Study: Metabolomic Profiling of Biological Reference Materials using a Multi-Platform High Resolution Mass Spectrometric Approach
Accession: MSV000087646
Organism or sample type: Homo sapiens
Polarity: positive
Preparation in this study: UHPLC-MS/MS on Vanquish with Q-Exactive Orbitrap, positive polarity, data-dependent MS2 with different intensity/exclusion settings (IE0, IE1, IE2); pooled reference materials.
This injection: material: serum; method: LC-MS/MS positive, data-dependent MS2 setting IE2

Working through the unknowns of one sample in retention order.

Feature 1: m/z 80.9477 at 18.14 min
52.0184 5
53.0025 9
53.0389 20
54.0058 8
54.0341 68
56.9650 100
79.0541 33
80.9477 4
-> Unassigned.

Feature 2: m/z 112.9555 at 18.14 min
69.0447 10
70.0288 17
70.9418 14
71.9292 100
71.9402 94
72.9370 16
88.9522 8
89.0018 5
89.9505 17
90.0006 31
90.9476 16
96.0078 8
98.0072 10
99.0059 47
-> Reads as inorganic or metal-containing ion.

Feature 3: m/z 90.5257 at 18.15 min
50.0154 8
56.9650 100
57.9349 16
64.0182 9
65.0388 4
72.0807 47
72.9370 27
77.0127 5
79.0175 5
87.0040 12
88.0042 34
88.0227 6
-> No annotation.

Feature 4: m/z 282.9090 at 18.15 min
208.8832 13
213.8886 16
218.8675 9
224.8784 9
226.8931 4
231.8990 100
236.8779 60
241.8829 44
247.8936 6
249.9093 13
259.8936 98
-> Reads as inorganic or metal-containing ion.

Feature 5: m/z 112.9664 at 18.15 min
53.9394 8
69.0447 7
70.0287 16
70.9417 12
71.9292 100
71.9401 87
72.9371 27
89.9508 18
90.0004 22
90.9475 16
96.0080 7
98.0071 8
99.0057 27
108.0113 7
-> Reads as inorganic or metal-containing ion.

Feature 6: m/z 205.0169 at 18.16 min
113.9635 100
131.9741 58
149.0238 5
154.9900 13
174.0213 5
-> Reads as inorganic or metal-containing ion.

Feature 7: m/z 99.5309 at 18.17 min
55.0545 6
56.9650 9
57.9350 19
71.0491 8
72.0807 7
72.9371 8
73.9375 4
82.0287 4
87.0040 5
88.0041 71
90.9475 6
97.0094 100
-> Unknown.

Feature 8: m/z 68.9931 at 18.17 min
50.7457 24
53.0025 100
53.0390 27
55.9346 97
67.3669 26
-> Reads as inorganic or metal-containing ion. A better scan would help confirm this.

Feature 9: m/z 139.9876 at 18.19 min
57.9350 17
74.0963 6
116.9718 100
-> Reads as inorganic or metal-containing ion.

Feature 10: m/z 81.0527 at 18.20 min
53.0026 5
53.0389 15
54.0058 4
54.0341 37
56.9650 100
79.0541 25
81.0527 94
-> Unassigned.

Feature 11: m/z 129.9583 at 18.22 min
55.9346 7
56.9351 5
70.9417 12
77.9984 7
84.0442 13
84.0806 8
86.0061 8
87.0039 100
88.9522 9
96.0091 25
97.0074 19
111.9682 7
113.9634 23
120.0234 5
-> No annotation.

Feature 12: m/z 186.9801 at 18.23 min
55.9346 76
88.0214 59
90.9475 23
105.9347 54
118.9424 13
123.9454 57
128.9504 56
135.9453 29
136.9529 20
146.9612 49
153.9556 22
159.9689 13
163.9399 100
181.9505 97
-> Reads as inorganic or metal-containing ion.

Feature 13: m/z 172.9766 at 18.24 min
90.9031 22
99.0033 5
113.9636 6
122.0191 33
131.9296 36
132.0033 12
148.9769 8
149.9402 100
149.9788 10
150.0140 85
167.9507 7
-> Reads as inorganic or metal-containing ion.

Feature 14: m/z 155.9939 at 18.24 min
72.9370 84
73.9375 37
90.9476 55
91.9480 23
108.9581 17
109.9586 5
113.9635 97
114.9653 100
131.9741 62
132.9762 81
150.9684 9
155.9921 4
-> Reads as inorganic or metal-containing ion.

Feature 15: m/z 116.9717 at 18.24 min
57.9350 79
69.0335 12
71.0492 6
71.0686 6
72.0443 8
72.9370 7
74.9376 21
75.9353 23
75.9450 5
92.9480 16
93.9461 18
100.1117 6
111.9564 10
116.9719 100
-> Reads as inorganic or metal-containing ion.

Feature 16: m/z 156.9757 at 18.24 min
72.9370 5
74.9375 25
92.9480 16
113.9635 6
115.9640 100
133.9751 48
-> Reads as inorganic or metal-containing ion.

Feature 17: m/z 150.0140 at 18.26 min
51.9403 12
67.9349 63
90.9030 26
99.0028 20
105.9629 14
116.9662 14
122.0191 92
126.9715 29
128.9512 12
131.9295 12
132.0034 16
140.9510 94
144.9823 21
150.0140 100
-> Reads as inorganic or metal-containing ion.

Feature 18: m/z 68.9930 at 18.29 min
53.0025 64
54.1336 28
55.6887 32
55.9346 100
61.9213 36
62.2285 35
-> Reads as inorganic or metal-containing ion. A better scan would help confirm this.

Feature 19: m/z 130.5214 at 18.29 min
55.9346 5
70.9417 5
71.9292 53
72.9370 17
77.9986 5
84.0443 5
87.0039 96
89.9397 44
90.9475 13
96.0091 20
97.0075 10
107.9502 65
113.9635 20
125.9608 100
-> Reads as inorganic or metal-containing ion.

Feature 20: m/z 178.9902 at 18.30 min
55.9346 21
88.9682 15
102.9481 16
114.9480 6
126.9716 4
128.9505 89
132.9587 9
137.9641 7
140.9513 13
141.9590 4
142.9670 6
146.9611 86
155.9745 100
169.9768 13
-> Reads as inorganic or metal-containing ion.

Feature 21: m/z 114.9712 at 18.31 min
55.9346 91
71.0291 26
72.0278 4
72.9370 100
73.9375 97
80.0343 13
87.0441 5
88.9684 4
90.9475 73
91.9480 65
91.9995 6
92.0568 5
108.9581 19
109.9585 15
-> Reads as inorganic or metal-containing ion.

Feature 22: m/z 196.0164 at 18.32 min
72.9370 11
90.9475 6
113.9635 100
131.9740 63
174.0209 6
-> Reads as inorganic or metal-containing ion.

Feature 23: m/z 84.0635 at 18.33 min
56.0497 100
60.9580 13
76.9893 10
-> Likely formula C4H6N2 ([M+H]+, ion C4H7N2+). The selected precursor is its M+1 isotope peak.

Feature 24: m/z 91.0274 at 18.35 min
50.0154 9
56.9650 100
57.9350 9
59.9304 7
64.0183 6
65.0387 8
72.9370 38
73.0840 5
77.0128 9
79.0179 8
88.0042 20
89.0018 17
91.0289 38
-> Small ions: 64.0183 C4H2N+.

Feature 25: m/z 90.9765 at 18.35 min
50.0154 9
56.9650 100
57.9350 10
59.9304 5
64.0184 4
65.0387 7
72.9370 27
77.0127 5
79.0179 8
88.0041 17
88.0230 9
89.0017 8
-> Unknown.

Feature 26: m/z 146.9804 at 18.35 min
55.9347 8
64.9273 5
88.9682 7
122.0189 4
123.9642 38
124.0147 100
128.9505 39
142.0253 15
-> Reads as inorganic or metal-containing ion. A better scan would help confirm this.

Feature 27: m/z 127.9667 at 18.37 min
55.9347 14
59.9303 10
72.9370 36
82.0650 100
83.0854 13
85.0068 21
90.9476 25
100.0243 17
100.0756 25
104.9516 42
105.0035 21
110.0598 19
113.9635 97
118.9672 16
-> Likely iron adduct ion: FeC2H4N2O+.

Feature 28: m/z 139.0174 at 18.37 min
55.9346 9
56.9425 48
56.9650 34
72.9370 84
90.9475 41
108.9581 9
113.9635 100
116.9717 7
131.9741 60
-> Reads as inorganic or metal-containing ion.

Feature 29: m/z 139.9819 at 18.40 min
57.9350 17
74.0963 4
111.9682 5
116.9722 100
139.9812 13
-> Reads as inorganic or metal-containing ion.
